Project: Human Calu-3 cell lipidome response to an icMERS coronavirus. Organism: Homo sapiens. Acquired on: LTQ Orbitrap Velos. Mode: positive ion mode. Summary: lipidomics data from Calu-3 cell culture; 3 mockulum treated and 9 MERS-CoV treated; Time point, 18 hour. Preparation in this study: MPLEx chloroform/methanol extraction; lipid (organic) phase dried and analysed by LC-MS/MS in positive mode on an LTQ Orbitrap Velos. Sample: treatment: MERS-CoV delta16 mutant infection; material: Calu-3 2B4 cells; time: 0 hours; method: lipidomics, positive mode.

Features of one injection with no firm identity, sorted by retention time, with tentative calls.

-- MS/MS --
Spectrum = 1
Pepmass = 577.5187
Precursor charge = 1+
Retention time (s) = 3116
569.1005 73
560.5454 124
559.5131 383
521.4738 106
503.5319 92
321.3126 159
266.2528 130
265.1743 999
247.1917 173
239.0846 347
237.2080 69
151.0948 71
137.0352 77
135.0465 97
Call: Ion formula C37H69O4+; adduct and structure open. A better scan would help confirm this.

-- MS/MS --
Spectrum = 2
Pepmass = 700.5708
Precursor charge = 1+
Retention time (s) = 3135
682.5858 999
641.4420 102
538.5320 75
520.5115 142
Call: Best ion formula, uncertain: C40H78NO8+. A better scan would help confirm this. Much of the strong signal is not assigned to this ion.

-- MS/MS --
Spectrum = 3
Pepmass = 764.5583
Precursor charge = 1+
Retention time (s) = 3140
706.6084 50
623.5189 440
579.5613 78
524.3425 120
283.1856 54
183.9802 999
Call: Best ion formula, uncertain: C44H79NO7P+. A better scan would help confirm this. Confidence 0.70.
Assigned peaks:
  623.5189 C38H72O4P+

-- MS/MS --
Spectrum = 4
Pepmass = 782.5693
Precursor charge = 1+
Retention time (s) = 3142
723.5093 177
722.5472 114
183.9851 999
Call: Best ion formula, uncertain: C44H81NO8P+. Much of the strong signal is not assigned to this ion.

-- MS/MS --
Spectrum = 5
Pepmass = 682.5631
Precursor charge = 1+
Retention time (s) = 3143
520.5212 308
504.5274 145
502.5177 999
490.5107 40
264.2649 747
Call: Reads as inorganic or metal-containing ion. A better scan would help confirm this. Confidence 0.78.

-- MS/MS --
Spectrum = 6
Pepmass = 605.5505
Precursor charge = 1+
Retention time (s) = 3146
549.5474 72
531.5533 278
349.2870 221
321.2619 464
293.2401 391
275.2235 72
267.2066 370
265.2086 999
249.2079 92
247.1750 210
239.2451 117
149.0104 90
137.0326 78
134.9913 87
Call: Ion formula C39H73O4+; adduct and structure open. A better scan would help confirm this.

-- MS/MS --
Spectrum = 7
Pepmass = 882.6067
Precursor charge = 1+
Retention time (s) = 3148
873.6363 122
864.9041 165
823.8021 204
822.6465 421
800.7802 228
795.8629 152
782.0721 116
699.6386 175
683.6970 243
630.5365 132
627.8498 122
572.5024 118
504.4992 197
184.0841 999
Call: Best ion formula, uncertain: C45H89NO13P+. This ion alone may not settle the call.

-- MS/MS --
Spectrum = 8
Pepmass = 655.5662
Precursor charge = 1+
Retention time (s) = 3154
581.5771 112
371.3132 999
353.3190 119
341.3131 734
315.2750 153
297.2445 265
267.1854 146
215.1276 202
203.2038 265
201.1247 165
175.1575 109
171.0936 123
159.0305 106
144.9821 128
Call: Ion formula C43H75O4+; adduct and structure open. A better scan would help confirm this.

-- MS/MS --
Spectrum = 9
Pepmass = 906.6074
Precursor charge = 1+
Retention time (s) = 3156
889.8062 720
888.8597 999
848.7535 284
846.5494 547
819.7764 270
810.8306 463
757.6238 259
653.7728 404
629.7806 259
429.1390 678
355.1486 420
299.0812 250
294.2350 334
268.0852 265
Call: Best ion formula, uncertain: C47H89NO13P+. A better scan would help confirm this.

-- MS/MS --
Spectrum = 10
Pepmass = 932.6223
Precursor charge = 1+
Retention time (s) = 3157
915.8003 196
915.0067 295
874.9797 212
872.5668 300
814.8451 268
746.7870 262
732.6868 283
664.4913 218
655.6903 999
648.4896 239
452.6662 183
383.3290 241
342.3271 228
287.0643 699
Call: Best ion formula, uncertain: C49H91NO13P+.

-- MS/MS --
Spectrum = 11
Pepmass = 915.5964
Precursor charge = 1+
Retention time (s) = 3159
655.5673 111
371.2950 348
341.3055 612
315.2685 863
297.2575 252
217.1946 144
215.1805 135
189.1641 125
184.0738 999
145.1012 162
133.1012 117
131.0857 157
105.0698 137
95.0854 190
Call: By mass alone: 145.1012 C11H13+, 133.1012 C10H13+, 131.0857 C10H11+, 105.0698 C8H9+, 95.0854 C7H11+.

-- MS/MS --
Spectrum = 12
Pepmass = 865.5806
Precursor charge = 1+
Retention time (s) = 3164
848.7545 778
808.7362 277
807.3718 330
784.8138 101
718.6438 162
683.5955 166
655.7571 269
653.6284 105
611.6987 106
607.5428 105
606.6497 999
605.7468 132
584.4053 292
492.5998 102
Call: Best ion formula, uncertain: C45H86O13P+. This ion alone may not settle the call. Much of the strong signal is not assigned to this ion.

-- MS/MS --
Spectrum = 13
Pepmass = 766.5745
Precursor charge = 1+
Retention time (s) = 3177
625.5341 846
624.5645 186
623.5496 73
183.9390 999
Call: Best ion formula, uncertain: C44H81NO7P+. Confidence 0.59.
Assigned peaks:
  625.5341 C38H74O4P+

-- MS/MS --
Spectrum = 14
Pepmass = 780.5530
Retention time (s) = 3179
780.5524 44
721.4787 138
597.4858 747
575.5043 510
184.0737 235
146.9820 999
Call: Ion C42H80NNaO8P+, likely [M+Na]+ of C42H80NO8P; structure open. Class: Glycerophospholipids. Confidence 0.83.
Assigned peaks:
  780.5524 precursor
  721.4787 C39H71NaO8P+ (C3H9N lost)
  575.5043 C37H67O4+
  146.9820 C2H5NaO4P+

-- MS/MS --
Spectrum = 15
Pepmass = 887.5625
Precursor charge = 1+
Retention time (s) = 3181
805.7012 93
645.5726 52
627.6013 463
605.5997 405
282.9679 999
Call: Best ion formula, uncertain: C45H85NaO13P+. A better scan would help confirm this.

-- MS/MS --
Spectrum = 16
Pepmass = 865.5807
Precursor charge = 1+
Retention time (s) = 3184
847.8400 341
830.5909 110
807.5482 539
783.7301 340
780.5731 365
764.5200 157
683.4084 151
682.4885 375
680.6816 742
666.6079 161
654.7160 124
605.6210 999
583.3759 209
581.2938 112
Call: Best ion formula, uncertain: C45H86O13P+. This ion alone may not settle the call. Much of the strong signal is not assigned to this ion.

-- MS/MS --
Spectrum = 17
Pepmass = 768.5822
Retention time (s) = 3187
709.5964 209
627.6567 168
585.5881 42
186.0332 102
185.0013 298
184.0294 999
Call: Best ion formula, uncertain: C44H81NO7P+. What was isolated is the M+2 isotope of that ion. Confidence 0.61.

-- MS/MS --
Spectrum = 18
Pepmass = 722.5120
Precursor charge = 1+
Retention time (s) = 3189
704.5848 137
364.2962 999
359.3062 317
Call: Best ion formula, uncertain: C41H73NO7P+. Class: Glycerophospholipids. A better scan would help confirm this. Confidence 0.86.
Assigned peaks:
  364.2962 C23H40O3+•

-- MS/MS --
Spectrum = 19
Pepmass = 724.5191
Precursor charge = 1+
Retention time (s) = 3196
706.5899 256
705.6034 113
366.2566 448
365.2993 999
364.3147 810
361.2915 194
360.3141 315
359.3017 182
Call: Best ion formula, uncertain: C41H73NO7P+. What was isolated is the M+2 isotope of that ion.

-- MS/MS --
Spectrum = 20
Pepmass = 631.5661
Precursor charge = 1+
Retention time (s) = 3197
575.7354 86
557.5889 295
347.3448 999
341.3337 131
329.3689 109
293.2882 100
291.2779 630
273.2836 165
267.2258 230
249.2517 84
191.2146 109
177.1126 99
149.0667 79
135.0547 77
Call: Best ion formula, uncertain: C41H75O4+. A better scan would help confirm this.

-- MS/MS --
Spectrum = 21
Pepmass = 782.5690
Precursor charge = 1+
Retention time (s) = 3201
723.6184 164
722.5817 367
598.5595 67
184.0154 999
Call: Likely the lipid PC 36:4 (C44H80NO8P, [M+H]+). Confidence 0.80.
Assigned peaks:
  184.0154 C7H7NO3P+

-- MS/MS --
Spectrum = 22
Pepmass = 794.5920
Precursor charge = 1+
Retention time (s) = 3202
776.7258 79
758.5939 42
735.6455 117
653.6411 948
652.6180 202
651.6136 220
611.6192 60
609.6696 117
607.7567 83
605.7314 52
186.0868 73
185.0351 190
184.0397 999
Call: Best ion formula, uncertain: C42H85NO10P+. A better scan would help confirm this.

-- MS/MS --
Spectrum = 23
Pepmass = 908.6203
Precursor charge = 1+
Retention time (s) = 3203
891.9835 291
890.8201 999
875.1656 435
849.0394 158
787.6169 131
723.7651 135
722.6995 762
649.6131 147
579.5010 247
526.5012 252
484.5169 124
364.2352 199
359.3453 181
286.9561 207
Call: Best ion formula, uncertain: C47H91NO13P+. A better scan would help confirm this. Much of the strong signal is not assigned to this ion.

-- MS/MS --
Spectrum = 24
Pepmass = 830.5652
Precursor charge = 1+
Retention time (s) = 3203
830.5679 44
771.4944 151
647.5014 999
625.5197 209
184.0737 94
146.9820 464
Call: Ion C46H82NNaO8P+, likely [M+Na]+ of C46H82NO8P; structure open. Confidence 0.78.
Assigned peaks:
  830.5679 precursor
  771.4944 C43H73NaO8P+ (C3H9N lost)
  146.9820 C2H5NaO4P+

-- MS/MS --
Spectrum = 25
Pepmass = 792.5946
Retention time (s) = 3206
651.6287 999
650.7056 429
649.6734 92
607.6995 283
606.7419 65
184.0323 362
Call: Best ion formula, uncertain: C46H83NO7P+. A better scan would help confirm this.

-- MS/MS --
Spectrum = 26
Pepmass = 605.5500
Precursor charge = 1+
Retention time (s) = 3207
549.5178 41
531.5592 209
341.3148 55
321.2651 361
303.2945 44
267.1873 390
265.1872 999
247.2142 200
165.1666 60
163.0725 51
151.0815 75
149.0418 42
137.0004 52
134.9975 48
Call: Best ion formula, uncertain: C39H73O4+. A better scan would help confirm this.

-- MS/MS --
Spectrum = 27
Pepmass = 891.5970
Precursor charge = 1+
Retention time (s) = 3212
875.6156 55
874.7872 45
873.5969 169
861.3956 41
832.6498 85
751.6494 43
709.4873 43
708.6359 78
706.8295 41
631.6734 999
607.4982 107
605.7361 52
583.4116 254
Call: Best ion formula, uncertain: C47H88O13P+. This ion alone may not settle the call. Confidence 0.72.
Assigned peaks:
  709.4873 C40H69O10+
  583.4116 C33H60O6P+

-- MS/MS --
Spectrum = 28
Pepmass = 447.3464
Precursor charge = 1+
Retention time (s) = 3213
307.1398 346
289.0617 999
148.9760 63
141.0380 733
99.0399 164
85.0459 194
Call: Best ion formula, uncertain: C28H47O4+. A better scan would help confirm this. Much of the strong signal is not assigned to this ion.

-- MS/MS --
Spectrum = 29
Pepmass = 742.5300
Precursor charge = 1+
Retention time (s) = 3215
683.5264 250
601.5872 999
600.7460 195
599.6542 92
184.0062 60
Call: Best ion formula, uncertain: C41H75NO8P+. What was isolated is the M+2 isotope of that ion.
